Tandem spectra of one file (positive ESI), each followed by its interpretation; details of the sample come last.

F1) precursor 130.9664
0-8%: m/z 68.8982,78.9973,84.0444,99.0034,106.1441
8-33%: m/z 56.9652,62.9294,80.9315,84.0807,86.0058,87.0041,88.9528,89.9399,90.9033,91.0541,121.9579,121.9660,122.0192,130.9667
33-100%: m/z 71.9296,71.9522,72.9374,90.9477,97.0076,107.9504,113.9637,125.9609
Reads as inorganic or metal-containing ion. Observed at 3.7 min.

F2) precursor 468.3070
0-8%: m/z 53.0105,55.8975
33-100%: m/z 110.0713 [C5H8N3+],156.0769 [C6H10N3O2+],468.3058 [precursor]
Composition C24H42N3O6+; not identified further. Likely class: Carboxylic acids and derivatives. This scan alone may not settle the call. Observed at 3.6 min.

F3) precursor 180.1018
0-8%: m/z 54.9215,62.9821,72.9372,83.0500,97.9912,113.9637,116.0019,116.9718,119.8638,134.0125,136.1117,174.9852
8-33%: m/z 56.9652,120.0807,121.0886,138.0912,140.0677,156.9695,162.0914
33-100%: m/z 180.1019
Composition C10H14NO2+; not identified further. Observed at 3.7 min.

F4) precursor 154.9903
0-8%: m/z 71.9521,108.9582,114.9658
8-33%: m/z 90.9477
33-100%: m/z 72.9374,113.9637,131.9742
Reads as inorganic or metal-containing ion. Observed at 3.5 min.

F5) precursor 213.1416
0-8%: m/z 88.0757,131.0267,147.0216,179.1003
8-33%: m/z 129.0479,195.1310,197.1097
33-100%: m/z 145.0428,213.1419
Reads as inorganic or metal-containing ion. This scan alone may not settle the call. Observed at 3.6 min.

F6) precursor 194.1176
0-8%: m/z 56.9653,79.1091,107.0494 [C7H7O+ loss of C4H9NO],111.9679,130.9890,136.0481,171.0388,180.0445
8-33%: m/z 58.0656 [C3H8N+ loss of C8H8O2],71.9521
33-100%: m/z 135.0440 [C8H7O2+ loss of C3H9N],194.1175 [precursor]
Tentatively (4-carboxyphenyl)methyl-trimethylazanium, C[N+](C)(C)Cc1ccc(C(=O)O)cc1 (C11H16NO2, [M]+). Observed at 3.4 min.
Possible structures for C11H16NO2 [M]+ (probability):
- (4-carboxyphenyl)methyl-trimethylazanium, C[N+](C)(C)Cc1ccc(C(=O)O)cc1, p=56%
- (3-carboxyphenyl)methyl-trimethylazanium, C[N+](C)(C)Cc1cccc(C(=O)O)c1, p=6%
- other, p=38%

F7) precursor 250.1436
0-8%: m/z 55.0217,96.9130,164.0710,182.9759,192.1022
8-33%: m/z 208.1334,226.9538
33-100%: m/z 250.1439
Composition C14H20NO3+; not identified further. Observed at 3.5 min.

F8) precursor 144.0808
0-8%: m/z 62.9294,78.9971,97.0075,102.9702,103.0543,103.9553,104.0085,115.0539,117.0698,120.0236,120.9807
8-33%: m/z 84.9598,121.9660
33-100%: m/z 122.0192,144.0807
Composition C10H10N+; not identified further. Possibly formed in the source. Observed at 3.3 min.

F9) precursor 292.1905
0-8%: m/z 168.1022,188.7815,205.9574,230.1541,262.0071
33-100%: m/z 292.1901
Ion C17H26NO3+, likely [M+H]+ of C17H25NO3; structure open. Observed at 3.2 min.

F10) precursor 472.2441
0-8%: m/z 54.0110,90.8819,92.8893,119.0854 [C9H11+],134.0633,221.2639,348.1618
8-33%: m/z 303.1699 [C17H23N2O3+ loss of C8H11NO3],347.1607 [C18H23N2O5+ loss of C7H11NO]
33-100%: m/z 180.1020 [C10H14NO2+]
Tentative composition C25H34N3O6+. Observed at 3.8 min.

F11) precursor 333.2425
0-8%: m/z 80.0525
8-33%: m/z 81.0702 [C6H9+],131.0490 [C9H7O+],159.1179,185.1297
33-100%: m/z 333.2428 [precursor]
Ion C21H33O3+, likely [M+H]+ of C21H32O3; structure open. Observed at 3.5 min.
Possible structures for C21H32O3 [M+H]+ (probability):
- 17alpha-hydroxypregnenolone, CC(=O)C1(O)CCC2C3CC=C4CC(O)CCC4(C)C3CCC21C, p=32%
- 21-Hydroxypregnenolone, CC12CCC(O)CC1=CCC1C2CCC2(C)C(C(=O)CO)CCC12, p=9%
- CC(C)=CCCC(C)C1C2=C(C(=O)OC2)C2CC2CC(C)CC1O, p=5%
- other, p=54%

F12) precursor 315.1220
0-8%: m/z 119.0848 [C9H11+ loss of C9H8O5],161.0583,175.0757 [C11H11O2+ loss of C7H8O3],204.9795,253.7547,315.1246 [precursor]
8-33%: m/z 123.0441 [C7H7O2+ loss of C11H12O3],133.0648 [C9H9O+ loss of C9H10O4],279.1011 [C18H15O3+ loss of 2 H2O],297.1131 [C18H17O4+ loss of H2O]
33-100%: m/z 107.0492 [C7H7O+],149.0598 [C9H9O2+ loss of C9H10O3]
Ion C18H19O5+, likely [M+H]+ of C18H18O5; structure open. Likely class: Furanoid lignans. Observed at 3.6 min.
Possible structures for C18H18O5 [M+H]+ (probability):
- 4-Hydroxyenterolactone, O=C1OCC(Cc2cccc(O)c2)C1Cc1ccc(O)c(O)c1, p=23%
- 4'-Hydroxyenterolactone, O=C1OCC(Cc2ccc(O)c(O)c2)C1Cc1cccc(O)c1, p=20%
- 5-Hydroxyenterolactone, O=C1OCC(Cc2cccc(O)c2)C1Cc1cc(O)cc(O)c1, p=6%
- 2'-Hydroxyenterolactone, O=C1OCC(Cc2cccc(O)c2O)C1Cc1cccc(O)c1, p=5%
- other, p=46%

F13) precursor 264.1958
0-8%: m/z 74.0367,77.0615,86.0028,103.0011,131.9879,140.1313,247.0764
8-33%: m/z 55.0548 [C4H7+],101.0599 [C5H9O2+ loss of C11H17N]
33-100%: m/z 164.1433 [C11H18N+ loss of C5H8O2],264.1957 [precursor]
Tentative composition C16H26NO2+. Observed at 3.2 min.

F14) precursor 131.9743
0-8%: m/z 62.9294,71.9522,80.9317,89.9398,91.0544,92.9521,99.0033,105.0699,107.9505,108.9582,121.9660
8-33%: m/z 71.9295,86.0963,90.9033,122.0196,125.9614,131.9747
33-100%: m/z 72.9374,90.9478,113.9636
Reads as inorganic or metal-containing ion. Observed at 3.3 min.

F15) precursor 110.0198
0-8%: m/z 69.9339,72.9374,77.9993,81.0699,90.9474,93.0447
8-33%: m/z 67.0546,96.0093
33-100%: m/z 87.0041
Reads as magnesium adduct ion (MgC2H4N3O+). This scan alone may not settle the call. Observed at 3.6 min.

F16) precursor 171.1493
0-8%: m/z 55.0548 [C4H7+ loss of C5H12N2O],71.9518,72.9375,108.9395,110.9287,120.0234,125.9614,130.9578,149.0126
8-33%: m/z 83.0857 [C6H11+ loss of C3H8N2O],88.9526,89.9398,97.0077,107.9506,121.9578,148.0182
33-100%: m/z 72.0447 [C3H6NO+ loss of C6H13N],89.0709 [C3H9N2O+ loss of C6H10],130.9664,148.9779,171.1490 [precursor]
Tentatively 3-Cyclohexyl-1,1-dimethylurea, CN(C)C(=O)NC1CCCCC1 (C9H18N2O, [M+H]+). Observed at 3.6 min.
Possible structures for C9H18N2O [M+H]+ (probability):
- 3-Cyclohexyl-1,1-dimethylurea, CN(C)C(=O)NC1CCCCC1, p=59%
- other, p=41%

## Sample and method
Species: Rattus
Mass spectrometer: Q Exactive
Preparation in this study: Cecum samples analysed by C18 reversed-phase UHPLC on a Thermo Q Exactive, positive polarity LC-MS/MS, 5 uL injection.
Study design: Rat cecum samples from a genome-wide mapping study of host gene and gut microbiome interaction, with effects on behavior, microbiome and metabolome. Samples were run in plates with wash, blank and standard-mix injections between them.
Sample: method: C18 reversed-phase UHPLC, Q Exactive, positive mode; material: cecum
Dataset: SEED - Rat Cecum
Repository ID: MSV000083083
